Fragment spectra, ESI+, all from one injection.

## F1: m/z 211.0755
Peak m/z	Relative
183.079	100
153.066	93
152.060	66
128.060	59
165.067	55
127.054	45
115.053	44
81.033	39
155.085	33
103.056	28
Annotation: Ion formula C14H11O2+; adduct and structure open. This scan alone may not settle the call. tR 17.1 min.

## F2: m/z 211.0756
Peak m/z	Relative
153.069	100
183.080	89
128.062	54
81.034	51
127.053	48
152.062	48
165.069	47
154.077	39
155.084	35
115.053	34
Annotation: Ion formula C14H11O2+; adduct and structure open. (p = 1.00). tR 17.1 min.
Annotated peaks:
- 183.080: C13H11O+ loss of CO
- 154.077: C12H10+•
- 152.062: C12H8+•
- 128.062: C10H8+•
- 81.034: C5H5O+ loss of C9H6O

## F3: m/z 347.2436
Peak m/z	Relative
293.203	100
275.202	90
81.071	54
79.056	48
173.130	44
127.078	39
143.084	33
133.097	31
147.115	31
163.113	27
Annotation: Fragments with one fitting formula: 163.113 C11H15O+, 133.097 C5H13N2O2+, 81.071 C6H9+. tR 17.1 min.

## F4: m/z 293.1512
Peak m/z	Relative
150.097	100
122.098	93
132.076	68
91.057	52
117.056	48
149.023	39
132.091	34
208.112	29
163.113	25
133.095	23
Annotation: Best ion formula, uncertain: C15H26KO3+. This ion alone may not settle the call. Much of the strong signal is not assigned to this ion. tR 17.2 min.

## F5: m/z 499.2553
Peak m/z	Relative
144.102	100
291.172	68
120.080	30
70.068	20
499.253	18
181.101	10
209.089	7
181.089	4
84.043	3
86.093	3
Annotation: Likely formula C26H34N4O6 ([M+H]+, ion C26H35N4O6+). (p = 0.80). tR 17.2 min.
Annotated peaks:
- 499.253: C26H35N4O6+ precursor
- 291.172: C16H23N2O3+
- 209.089: C5H13N4O5+
- 181.101: C14H13+
- 144.102: C7H14NO2+
- 120.080: C8H10N+
Structure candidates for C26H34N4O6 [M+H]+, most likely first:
- CCOC(=O)C1CCCN1C(=O)C(Cc1ccccc1)NC(=O)C1CCCN1C(=O)C1CCC(=O)N1 (in silico): 13%
- not listed: 87%

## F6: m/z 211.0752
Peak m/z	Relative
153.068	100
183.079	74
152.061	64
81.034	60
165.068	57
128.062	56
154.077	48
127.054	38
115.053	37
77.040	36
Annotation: Ion formula C14H11O2+; adduct and structure open. This scan alone may not settle the call. tR 17.2 min.

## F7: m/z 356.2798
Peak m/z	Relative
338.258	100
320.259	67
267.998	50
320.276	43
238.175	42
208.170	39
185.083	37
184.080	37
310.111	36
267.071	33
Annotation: Mass differences fit 2 H2O to 320.259. tR 17.2 min.

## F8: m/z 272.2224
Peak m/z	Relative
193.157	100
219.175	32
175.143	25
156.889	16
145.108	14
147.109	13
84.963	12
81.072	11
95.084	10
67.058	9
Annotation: Ion formula C15H30NO3+; adduct and structure open. tR 17.2 min.

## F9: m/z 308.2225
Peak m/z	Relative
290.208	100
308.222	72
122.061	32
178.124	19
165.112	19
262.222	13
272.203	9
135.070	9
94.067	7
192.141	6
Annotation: Best ion formula, uncertain: C18H30NO3+. tR 17.2 min.

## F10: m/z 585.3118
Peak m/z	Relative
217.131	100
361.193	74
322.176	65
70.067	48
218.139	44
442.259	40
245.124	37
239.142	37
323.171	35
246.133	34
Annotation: Likely formula C30H41N5O7 ([M+H]+, ion C30H42N5O7+). Class: Polypeptides. What was isolated is the M+1 isotope of that ion. (p = 0.85). tR 17.3 min.

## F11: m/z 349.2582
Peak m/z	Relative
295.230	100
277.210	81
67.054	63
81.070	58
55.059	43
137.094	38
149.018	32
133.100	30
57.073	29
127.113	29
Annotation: Best ion formula, uncertain: C18H37O6+. tR 17.3 min.

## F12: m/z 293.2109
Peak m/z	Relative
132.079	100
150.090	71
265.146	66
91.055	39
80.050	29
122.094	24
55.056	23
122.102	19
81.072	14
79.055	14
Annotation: Best ion formula, uncertain: C18H29O3+. This spectrum alone may not be enough to confirm it. tR 17.3 min.

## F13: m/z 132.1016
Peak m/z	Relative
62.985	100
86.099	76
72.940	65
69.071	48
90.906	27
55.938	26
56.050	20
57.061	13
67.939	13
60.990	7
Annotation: Ion formula C6H14NO2+; adduct and structure open. Much of the strong signal is not assigned to this ion. tR 17.3 min.

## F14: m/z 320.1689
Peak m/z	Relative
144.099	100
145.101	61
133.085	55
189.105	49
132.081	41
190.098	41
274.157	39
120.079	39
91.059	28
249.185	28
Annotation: Best ion formula, uncertain: C17H23N2O4+. What was isolated is the M+1 isotope of that ion. tR 17.3 min.

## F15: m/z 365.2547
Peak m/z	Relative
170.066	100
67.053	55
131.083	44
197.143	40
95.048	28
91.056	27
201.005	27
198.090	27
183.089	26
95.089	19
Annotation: Fragments with one fitting formula: 91.056 C7H7+. tR 17.3 min.

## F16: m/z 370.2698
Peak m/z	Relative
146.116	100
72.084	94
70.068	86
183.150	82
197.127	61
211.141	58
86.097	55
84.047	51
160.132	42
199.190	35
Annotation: Best ion formula, uncertain: C19H36N3O4+. This scan alone may not settle the call. tR 17.3 min.

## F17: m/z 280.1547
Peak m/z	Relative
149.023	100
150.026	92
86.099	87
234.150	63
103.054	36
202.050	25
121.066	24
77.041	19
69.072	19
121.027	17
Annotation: Best ion formula, uncertain: C15H22NO4+. tR 17.4 min.

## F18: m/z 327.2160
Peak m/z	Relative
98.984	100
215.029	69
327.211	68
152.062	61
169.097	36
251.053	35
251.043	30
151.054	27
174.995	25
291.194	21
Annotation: Best ion formula, uncertain: C18H31O5+. This scan alone may not settle the call. tR 17.4 min.

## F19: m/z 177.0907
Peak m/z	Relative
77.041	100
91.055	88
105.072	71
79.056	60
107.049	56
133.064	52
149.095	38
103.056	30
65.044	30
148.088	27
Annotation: Ion formula C11H13O2+; adduct and structure open. This scan alone may not settle the call. Much of the strong signal is not assigned to this ion. tR 17.4 min.

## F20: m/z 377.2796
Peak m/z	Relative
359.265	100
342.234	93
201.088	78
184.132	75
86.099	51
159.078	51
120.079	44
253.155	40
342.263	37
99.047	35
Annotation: Best ion formula, uncertain: C22H37N2O3+. tR 17.4 min.

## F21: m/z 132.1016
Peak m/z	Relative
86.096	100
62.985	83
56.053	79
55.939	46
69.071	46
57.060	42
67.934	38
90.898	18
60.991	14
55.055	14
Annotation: Likely formula C6H13NO2 ([M+H]+, ion C6H14NO2+). Much of the strong signal is not assigned to this ion. tR 17.4 min.

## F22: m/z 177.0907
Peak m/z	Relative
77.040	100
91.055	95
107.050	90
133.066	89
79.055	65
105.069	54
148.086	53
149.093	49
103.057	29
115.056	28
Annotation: Likely formula C11H12O2 ([M+H]+, ion C11H13O2+). (p = 0.85). tR 17.4 min.
Annotated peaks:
- 133.066: C9H9O+ loss of C2H4O
- 115.056: C9H7+ loss of C2H6O2
- 107.050: C7H7O+ loss of C4H6O
- 105.069: C8H9+ loss of C3H4O2
- 91.055: C7H7+ loss of C4H6O2
- 79.055: C6H7+ loss of C5H6O2
- 77.040: C6H5+ loss of C5H8O2

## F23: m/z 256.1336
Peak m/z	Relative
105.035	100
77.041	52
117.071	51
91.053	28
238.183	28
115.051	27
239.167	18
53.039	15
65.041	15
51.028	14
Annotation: Ion formula C16H18NO2+; adduct and structure open. This scan alone may not settle the call. Much of the strong signal is not assigned to this ion. tR 17.4 min.

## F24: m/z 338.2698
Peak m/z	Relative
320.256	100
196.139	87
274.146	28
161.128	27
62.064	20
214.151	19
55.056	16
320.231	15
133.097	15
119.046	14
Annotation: Best ion formula, uncertain: C20H36NO3+. This scan alone may not settle the call. tR 17.4 min.

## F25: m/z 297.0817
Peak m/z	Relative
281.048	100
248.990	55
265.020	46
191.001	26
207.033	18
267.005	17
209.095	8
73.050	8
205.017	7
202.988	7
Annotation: Likely siloxane background ion. (p = 0.95). tR 17.5 min.

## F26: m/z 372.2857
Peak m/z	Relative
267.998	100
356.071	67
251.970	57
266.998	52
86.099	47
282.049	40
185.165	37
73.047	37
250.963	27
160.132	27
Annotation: Likely formula C19H37N3O4 ([M+H]+, ion C19H38N3O4+). Much of the strong signal is not assigned to this ion. tR 17.5 min.

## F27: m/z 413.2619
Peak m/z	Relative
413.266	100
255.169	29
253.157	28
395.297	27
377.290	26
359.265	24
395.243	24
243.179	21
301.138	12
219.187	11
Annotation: No annotation. tR 17.5 min.

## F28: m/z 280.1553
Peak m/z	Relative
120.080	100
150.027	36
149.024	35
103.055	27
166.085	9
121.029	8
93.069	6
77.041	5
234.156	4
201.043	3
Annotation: Best ion formula, uncertain: C15H22NO4+. This scan alone may not settle the call. tR 17.5 min.

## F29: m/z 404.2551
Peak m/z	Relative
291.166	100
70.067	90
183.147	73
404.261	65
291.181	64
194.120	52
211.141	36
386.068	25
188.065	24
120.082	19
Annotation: Fragments with one fitting formula: 120.082 C8H10N+. tR 17.5 min.

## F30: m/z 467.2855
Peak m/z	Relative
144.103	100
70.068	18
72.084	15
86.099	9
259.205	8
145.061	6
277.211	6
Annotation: Fragments with one fitting formula: 145.061 C5H9N2O3+, 144.103 C7H14NO2+. tR 17.6 min.

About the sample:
Source given for the study: vinegar
MS platform: Agilent 5977B,  TripleTOF5600
Sample metadata: material: commercial vinegar
Dataset: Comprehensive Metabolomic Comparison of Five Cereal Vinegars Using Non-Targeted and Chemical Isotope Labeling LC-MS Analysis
